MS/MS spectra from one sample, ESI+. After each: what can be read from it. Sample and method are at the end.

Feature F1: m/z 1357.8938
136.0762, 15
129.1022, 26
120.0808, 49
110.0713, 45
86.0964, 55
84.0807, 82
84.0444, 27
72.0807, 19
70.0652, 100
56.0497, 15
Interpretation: Fragments with one fitting formula: 136.0762 C8H10NO+, 129.1022 C6H13N2O+, 120.0808 C8H10N+, 110.0713 C5H8N3+, 86.0964 C5H12N+, 84.0807 C5H10N+, 84.0444 C4H6NO+, 72.0807 C4H10N+, 70.0652 C4H8N+, 56.0497 C3H6N+. Eluted at 304 s.

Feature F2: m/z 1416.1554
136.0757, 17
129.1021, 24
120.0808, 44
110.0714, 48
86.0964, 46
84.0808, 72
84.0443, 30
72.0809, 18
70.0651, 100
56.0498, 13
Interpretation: Fragments with one fitting formula: 136.0757 C8H10NO+, 129.1021 C6H13N2O+, 120.0808 C8H10N+, 110.0714 C5H8N3+, 86.0964 C5H12N+, 84.0808 C5H10N+, 84.0443 C4H6NO+, 72.0809 C4H10N+, 70.0651 C4H8N+, 56.0498 C3H6N+. Eluted at 305 s.

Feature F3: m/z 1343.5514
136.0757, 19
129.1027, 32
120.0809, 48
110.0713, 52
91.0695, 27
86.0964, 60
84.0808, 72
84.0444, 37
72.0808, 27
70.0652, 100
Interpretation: Fragments with one fitting formula: 136.0757 C8H10NO+, 129.1027 C6H13N2O+, 120.0809 C8H10N+, 110.0713 C5H8N3+, 86.0964 C5H12N+, 84.0808 C5H10N+, 84.0444 C4H6NO+, 72.0808 C4H10N+, 70.0652 C4H8N+. Eluted at 305 s.

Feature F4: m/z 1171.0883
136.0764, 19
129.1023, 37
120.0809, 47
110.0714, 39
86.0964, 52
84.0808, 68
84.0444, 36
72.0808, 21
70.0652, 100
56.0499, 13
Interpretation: Fragments with one fitting formula: 129.1023 C6H13N2O+, 120.0809 C8H10N+, 110.0714 C5H8N3+, 86.0964 C5H12N+, 84.0808 C5H10N+, 84.0444 C4H6NO+, 72.0808 C4H10N+, 70.0652 C4H8N+, 56.0499 C3H6N+. Eluted at 305 s.

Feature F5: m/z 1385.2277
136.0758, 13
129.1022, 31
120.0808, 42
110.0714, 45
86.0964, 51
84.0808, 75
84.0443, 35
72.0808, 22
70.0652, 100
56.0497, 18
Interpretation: Fragments with one fitting formula: 136.0758 C8H10NO+, 129.1022 C6H13N2O+, 120.0808 C8H10N+, 110.0714 C5H8N3+, 86.0964 C5H12N+, 84.0808 C5H10N+, 84.0443 C4H6NO+, 72.0808 C4H10N+, 70.0652 C4H8N+, 56.0497 C3H6N+. Eluted at 306 s.

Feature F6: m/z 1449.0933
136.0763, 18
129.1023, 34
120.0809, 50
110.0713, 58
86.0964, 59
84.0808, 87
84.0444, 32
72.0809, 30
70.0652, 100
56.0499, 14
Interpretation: Fragments with one fitting formula: 136.0763 C8H10NO+, 129.1023 C6H13N2O+, 120.0809 C8H10N+, 110.0713 C5H8N3+, 86.0964 C5H12N+, 84.0808 C5H10N+, 84.0444 C4H6NO+, 72.0809 C4H10N+, 70.0652 C4H8N+, 56.0499 C3H6N+. Eluted at 306 s.

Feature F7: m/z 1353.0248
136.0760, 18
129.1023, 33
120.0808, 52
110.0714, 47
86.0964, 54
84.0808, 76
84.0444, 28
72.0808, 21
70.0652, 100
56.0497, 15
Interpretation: Fragments with one fitting formula: 136.0760 C8H10NO+, 129.1023 C6H13N2O+, 120.0808 C8H10N+, 110.0714 C5H8N3+, 86.0964 C5H12N+, 84.0808 C5H10N+, 84.0444 C4H6NO+, 72.0808 C4H10N+, 70.0652 C4H8N+, 56.0497 C3H6N+. Eluted at 306 s.

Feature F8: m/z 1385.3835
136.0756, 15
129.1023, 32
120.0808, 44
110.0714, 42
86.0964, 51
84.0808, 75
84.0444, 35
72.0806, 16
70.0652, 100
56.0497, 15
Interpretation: Fragments with one fitting formula: 136.0756 C8H10NO+, 129.1023 C6H13N2O+, 120.0808 C8H10N+, 110.0714 C5H8N3+, 86.0964 C5H12N+, 84.0808 C5H10N+, 84.0444 C4H6NO+, 72.0806 C4H10N+, 70.0652 C4H8N+, 56.0497 C3H6N+. Eluted at 307 s.

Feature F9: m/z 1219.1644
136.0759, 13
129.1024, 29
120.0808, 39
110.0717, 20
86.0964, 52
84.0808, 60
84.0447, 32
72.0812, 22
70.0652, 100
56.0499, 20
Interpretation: Fragments with one fitting formula: 136.0759 C8H10NO+, 129.1024 C6H13N2O+, 120.0808 C8H10N+, 110.0717 C5H8N3+, 86.0964 C5H12N+, 84.0808 C5H10N+, 84.0447 C4H6NO+, 72.0812 C4H10N+, 70.0652 C4H8N+, 56.0499 C3H6N+. Eluted at 307 s.

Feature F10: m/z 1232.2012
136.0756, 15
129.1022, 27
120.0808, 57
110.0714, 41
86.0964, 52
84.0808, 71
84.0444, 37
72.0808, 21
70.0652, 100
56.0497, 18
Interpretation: Fragments with one fitting formula: 136.0756 C8H10NO+, 129.1022 C6H13N2O+, 120.0808 C8H10N+, 110.0714 C5H8N3+, 86.0964 C5H12N+, 84.0808 C5H10N+, 84.0444 C4H6NO+, 72.0808 C4H10N+, 70.0652 C4H8N+, 56.0497 C3H6N+. Eluted at 308 s.

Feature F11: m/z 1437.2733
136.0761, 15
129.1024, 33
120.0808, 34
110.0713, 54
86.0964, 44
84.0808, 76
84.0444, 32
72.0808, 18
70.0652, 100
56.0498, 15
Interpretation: Fragments with one fitting formula: 136.0761 C8H10NO+, 129.1024 C6H13N2O+, 120.0808 C8H10N+, 110.0713 C5H8N3+, 86.0964 C5H12N+, 84.0808 C5H10N+, 84.0444 C4H6NO+, 72.0808 C4H10N+, 70.0652 C4H8N+, 56.0498 C3H6N+. Eluted at 309 s.

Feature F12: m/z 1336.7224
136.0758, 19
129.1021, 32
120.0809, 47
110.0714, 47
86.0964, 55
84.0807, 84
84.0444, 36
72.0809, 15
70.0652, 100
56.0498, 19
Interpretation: Fragments with one fitting formula: 136.0758 C8H10NO+, 129.1021 C6H13N2O+, 120.0809 C8H10N+, 110.0714 C5H8N3+, 86.0964 C5H12N+, 84.0807 C5H10N+, 84.0444 C4H6NO+, 72.0809 C4H10N+, 70.0652 C4H8N+, 56.0498 C3H6N+. Eluted at 310 s.

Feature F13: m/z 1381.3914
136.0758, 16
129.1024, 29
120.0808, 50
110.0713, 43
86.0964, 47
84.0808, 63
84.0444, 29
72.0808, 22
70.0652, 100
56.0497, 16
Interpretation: Fragments with one fitting formula: 136.0758 C8H10NO+, 129.1024 C6H13N2O+, 120.0808 C8H10N+, 110.0713 C5H8N3+, 86.0964 C5H12N+, 84.0808 C5H10N+, 84.0444 C4H6NO+, 72.0808 C4H10N+, 70.0652 C4H8N+, 56.0497 C3H6N+. Eluted at 310 s.

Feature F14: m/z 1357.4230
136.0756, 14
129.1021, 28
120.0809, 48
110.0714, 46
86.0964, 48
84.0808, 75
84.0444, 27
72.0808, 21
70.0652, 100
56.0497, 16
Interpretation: Fragments with one fitting formula: 136.0756 C8H10NO+, 129.1021 C6H13N2O+, 120.0809 C8H10N+, 110.0714 C5H8N3+, 86.0964 C5H12N+, 84.0808 C5H10N+, 84.0444 C4H6NO+, 72.0808 C4H10N+, 70.0652 C4H8N+, 56.0497 C3H6N+. Eluted at 311 s.

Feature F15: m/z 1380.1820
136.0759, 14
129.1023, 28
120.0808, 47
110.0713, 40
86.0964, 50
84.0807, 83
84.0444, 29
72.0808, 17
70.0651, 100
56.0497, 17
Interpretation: Fragments with one fitting formula: 136.0759 C8H10NO+, 129.1023 C6H13N2O+, 120.0808 C8H10N+, 110.0713 C5H8N3+, 86.0964 C5H12N+, 84.0807 C5H10N+, 84.0444 C4H6NO+, 72.0808 C4H10N+, 70.0651 C4H8N+, 56.0497 C3H6N+. Eluted at 311 s.

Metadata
Sample origin: Mus musculus
MS platform: Q Exactive
Study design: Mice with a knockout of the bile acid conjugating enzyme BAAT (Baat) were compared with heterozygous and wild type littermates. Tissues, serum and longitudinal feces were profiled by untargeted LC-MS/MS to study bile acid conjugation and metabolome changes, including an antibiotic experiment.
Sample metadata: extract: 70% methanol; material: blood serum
Study: BAAT knockout mouse metabolome
Keywords: Mouse, bile acid, BAAT
